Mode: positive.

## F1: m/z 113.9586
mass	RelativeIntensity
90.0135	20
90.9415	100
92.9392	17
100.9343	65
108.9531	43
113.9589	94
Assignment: Reads as inorganic or metal-containing ion. Estimated probability 0.80. Observed at 0.8 min.

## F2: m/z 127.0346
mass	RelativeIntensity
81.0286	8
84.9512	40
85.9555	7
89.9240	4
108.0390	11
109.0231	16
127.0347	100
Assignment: Precursor loses H2O to 109.0231, CH2O2 to 81.0286. Observed at 2.8 min.

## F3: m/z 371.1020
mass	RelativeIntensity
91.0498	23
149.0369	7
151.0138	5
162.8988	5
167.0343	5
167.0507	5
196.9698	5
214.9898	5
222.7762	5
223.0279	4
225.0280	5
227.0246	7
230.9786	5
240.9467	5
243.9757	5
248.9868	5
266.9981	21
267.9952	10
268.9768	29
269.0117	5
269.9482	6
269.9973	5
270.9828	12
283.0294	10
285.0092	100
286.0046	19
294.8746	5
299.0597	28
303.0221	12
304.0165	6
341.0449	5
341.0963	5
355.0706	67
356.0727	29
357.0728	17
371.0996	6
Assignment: Reads as siloxane background ion. Estimated probability 0.95. Observed at 6.7 min.

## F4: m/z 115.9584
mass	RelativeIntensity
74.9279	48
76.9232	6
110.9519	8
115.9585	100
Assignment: Reads as inorganic or metal-containing ion. A better scan would help confirm this. Estimated probability 0.70. Observed at 7.5 min.

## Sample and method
Species named by the depositors: Homo sapiens
Acquired on: maXis
Preparation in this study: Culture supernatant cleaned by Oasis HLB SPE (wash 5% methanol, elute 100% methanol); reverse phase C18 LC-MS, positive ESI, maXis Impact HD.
Sample: strain: Corynebacterium tuscaniense DNF00037; method: C18 reverse phase, positive ESI, maXis Impact HD; material: culture supernatant; extract: SPE, 100% methanol elution; setting: aerobic; medium: tryptic soy broth
Project: HMP cultures full set
Repository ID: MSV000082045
